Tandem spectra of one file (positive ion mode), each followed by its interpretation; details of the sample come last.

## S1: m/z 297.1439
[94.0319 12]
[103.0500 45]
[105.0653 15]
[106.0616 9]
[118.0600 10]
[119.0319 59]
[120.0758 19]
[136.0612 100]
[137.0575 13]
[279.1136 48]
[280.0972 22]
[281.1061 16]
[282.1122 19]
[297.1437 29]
Small ions: 105.0653 C3H9N2O2+, 103.0500 C3H7N2O2+. RT = 7.2 min

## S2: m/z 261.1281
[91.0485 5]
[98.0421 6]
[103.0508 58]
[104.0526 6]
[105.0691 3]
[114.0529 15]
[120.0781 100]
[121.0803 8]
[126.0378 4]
Formula candidates: C11H21N2O3S+ 0.20. RT = 7.3 min

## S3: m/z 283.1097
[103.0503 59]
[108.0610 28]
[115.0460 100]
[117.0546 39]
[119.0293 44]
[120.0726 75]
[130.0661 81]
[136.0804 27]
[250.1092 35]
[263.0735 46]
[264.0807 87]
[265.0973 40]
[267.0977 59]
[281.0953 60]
Small ions: 130.0661 C9H8N+, 117.0546 C5H9O3+. Possible markers: 130.0661 (indole methylene). RT = 7.3 min

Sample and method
Organism: Niallia circulans
Instrument: micrOTOF-Q II
Preparation in this study: Cultivation in A1 liquid medium, ethyl acetate extraction, LC-MS on micrOTOF-Q II.
Material: culture extract
Medium: A1 liquid medium
Extract: ethyl acetate
Study: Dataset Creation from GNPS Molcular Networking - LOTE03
Keywords: Marine, Bacteria
MassIVE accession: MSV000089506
